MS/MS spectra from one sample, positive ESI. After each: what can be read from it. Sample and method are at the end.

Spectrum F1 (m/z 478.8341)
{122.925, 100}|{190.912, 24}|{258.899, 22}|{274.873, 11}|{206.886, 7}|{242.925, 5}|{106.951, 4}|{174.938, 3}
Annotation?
Reads as inorganic or metal-containing ion. Estimated probability 0.80. Observed at 107 s.

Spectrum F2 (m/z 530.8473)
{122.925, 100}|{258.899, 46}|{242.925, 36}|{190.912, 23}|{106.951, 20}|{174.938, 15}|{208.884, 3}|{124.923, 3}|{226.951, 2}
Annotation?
Reads as inorganic or metal-containing ion. Estimated probability 0.80. Observed at 107 s.

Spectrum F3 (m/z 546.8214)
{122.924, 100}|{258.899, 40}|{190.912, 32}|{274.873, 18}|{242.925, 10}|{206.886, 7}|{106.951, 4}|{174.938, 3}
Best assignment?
Reads as inorganic or metal-containing ion. Estimated probability 0.80. Observed at 108 s.

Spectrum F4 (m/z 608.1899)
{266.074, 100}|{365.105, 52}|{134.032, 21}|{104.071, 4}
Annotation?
Ranked ion formulas (unconfirmed): C27H34N3O11S+, score 0.12. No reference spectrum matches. Observed at 109 s.

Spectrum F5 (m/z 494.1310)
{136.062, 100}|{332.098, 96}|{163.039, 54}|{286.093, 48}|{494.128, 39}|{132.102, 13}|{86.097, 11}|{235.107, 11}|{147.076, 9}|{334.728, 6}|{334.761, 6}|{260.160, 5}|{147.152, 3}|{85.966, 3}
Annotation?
Low-mass fragments fit 147.076 C5H11N2O3+, 132.102 C6H14NO2+, 86.097 C5H12N+. No formula scored well. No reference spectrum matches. Observed at 116 s.

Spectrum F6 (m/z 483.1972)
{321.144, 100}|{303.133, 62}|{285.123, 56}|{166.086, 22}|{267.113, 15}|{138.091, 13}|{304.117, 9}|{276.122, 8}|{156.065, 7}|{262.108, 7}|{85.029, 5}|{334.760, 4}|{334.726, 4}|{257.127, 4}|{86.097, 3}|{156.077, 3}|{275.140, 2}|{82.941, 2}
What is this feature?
C22H31N2O10+; most likely C22H30N2O10 as [M+H]+. No structure assigned. Estimated probability 0.88. Observed at 116 s.

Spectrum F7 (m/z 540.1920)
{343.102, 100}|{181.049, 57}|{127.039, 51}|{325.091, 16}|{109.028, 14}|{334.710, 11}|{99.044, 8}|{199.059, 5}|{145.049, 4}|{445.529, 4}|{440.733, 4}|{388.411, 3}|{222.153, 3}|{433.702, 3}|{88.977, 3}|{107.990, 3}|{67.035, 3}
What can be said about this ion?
C21H34NO15+; most likely C21H30O15 as [M+NH4]+. No structure assigned. Observed at 125 s.

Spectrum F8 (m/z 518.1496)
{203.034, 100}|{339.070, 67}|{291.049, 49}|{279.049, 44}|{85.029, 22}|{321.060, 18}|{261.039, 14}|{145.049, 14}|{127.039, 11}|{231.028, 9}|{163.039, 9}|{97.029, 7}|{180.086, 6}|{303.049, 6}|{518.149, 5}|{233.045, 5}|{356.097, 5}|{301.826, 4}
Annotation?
C21H28NO14+; most likely C21H24O14 as [M+NH4]+. No structure assigned. Observed at 202 s.

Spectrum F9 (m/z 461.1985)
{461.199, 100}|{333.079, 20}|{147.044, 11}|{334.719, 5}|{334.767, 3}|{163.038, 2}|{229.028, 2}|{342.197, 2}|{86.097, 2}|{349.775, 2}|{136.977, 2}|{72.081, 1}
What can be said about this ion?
Low-mass fragments fit 86.097 C5H12N+, 72.081 C4H10N+. No formula scored well. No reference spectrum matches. Observed at 202 s.

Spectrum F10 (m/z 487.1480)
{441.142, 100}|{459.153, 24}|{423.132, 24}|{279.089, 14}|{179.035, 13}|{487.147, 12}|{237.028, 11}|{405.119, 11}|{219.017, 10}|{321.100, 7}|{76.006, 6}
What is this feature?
Ranked ion formulas (unconfirmed): C25H24N2NaO7+, score 0.08. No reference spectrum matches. Observed at 204 s.

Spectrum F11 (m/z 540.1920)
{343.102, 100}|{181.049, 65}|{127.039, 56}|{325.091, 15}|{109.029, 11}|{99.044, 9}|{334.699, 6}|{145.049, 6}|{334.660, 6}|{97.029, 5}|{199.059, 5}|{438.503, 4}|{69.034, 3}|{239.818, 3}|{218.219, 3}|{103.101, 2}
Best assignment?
C21H34NO15+; most likely C21H30O15 as [M+NH4]+. No structure assigned. Class: Tannins. Estimated probability 1.00. Observed at 207 s.
Possible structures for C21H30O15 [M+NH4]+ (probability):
  COc1cc(C(=O)OCC2OC(OC3(CO)OC(CO)C(O)C3O)C(O)C(O)C2O)cc(OC)c1O, p=0.30
  COc1cc(C(=O)OCC2OC(CO)(OC3OC(CO)C(O)C(O)C3O)C(O)C2O)cc(OC)c1O (in silico), p=0.08
  none of these, p=0.62

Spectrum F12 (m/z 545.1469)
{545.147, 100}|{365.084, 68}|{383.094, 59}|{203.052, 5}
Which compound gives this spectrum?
Precursor loses C6H10O5 to 383.094, C6H12O6 to 365.084. C21H30NaO15+; most likely C21H30O15 as [M+Na]+. No structure assigned. Observed at 208 s.

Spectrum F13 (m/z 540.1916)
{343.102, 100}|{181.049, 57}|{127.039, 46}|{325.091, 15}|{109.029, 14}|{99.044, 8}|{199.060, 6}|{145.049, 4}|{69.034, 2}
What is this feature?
C21H34NO15+; most likely C21H30O15 as [M+NH4]+. No structure assigned. Class: Tannins. Estimated probability 1.00. Observed at 208 s.
Possible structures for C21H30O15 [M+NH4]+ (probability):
  COc1cc(C(=O)OCC2OC(OC3(CO)OC(CO)C(O)C3O)C(O)C(O)C2O)cc(OC)c1O, p=0.30
  COc1cc(C(=O)OCC2OC(CO)(OC3OC(CO)C(O)C(O)C3O)C(O)C2O)cc(OC)c1O (in silico), p=0.08
  none of these, p=0.62

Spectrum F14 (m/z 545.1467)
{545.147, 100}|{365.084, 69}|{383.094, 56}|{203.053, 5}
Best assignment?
Precursor loses C6H10O5 to 383.094, C6H12O6 to 365.084. C21H30NaO15+; most likely C21H30O15 as [M+Na]+. No structure assigned. Observed at 209 s.

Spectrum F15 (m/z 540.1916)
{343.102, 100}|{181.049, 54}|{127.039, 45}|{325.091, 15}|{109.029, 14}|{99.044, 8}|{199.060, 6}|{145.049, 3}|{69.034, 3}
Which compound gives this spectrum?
C21H34NO15+; most likely C21H30O15 as [M+NH4]+. No structure assigned. Observed at 209 s.

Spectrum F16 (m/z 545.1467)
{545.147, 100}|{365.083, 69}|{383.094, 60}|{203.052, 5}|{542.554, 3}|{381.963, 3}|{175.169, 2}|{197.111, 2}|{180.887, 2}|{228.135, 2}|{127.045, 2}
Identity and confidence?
Precursor loses C6H10O5 to 383.094, C6H12O6 to 365.083. Best ion formula, uncertain: C21H30NaO15+. Another ion of the same compound would help confirm this. Observed at 209 s.

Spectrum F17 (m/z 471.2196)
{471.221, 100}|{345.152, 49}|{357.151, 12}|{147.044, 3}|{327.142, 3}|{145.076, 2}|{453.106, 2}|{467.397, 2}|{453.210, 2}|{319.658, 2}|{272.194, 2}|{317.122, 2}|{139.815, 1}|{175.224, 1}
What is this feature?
Best ion formula, uncertain: C21H36NaO10+. This scan alone may not settle the call. Estimated probability 0.75. Observed at 214 s.

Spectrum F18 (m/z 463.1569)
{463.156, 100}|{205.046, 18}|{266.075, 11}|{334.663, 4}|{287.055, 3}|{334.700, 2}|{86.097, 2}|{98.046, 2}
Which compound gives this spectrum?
Low-mass fragments fit 86.097 C5H12N+. No formula scored well. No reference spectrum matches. Observed at 214 s.

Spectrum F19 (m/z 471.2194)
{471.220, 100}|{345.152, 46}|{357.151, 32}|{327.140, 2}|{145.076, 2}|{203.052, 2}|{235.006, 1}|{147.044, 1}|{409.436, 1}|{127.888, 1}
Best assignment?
Best ion formula, uncertain: C21H36NaO10+. This scan alone may not settle the call. Estimated probability 0.76. Observed at 215 s.
Possible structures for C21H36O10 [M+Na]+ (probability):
  Atractyloside A, CC(C)(OC1OC(CO)C(O)C(O)C1O)C1CCC(O)(CO)C2CC(=O)C(C)(O)C2C1, p=0.10
  none of these, p=0.90

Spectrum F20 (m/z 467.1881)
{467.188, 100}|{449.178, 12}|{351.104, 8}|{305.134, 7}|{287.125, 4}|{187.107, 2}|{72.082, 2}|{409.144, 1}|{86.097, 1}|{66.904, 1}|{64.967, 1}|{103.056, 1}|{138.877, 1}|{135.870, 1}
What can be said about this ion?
Precursor loses H2O to 449.178, C6H12O6 to 287.125. Best ion formula, uncertain: C21H32NaO10+. This scan alone may not settle the call. Observed at 216 s.

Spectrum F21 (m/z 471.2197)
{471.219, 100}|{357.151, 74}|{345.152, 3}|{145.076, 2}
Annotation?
Best ion formula, uncertain: C21H36NaO10+. This scan alone may not settle the call. Observed at 216 s.

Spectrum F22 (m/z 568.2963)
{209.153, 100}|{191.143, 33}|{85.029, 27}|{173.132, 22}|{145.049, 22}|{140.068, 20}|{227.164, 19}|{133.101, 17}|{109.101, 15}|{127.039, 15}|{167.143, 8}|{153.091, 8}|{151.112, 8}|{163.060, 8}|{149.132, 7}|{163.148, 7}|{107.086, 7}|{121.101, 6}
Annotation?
C25H46NO13+; most likely C25H42O13 as [M+NH4]+. No structure assigned. Observed at 217 s.

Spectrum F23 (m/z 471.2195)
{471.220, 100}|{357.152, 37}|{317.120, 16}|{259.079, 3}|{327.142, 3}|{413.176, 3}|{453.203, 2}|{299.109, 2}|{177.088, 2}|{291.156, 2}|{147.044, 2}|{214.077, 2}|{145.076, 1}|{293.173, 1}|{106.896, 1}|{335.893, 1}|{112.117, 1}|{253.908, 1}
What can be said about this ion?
Best ion formula, uncertain: C21H36NaO10+. This scan alone may not settle the call. Estimated probability 0.79. Observed at 218 s.
Possible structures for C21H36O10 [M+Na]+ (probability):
  Atractyloside A, CC(C)(OC1OC(CO)C(O)C(O)C1O)C1CCC(O)(CO)C2CC(=O)C(C)(O)C2C1, p=0.10
  none of these, p=0.90

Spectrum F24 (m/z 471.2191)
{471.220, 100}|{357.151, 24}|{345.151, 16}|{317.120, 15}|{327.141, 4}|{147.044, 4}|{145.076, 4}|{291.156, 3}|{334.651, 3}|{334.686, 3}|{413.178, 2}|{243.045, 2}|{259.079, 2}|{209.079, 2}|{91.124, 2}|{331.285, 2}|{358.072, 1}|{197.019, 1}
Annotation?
Precursor loses C6H12O6 to 291.156. Best ion formula, uncertain: C21H36NaO10+. This scan alone may not settle the call. Observed at 220 s.

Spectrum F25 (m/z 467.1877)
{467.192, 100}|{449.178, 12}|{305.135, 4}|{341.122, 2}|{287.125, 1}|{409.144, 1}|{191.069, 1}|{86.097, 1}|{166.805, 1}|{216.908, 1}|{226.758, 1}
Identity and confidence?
Precursor loses H2O to 449.178, C6H10O5 to 305.135, C6H12O6 to 287.125. Best ion formula, uncertain: C21H32NaO10+. This scan alone may not settle the call. Estimated probability 0.72. Observed at 221 s.

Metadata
Organism or sample type: Thymus praecox
Instrument: Orbitrap Fusion
Material: leaf
Setting: botanical garden, adult live plants
Dataset: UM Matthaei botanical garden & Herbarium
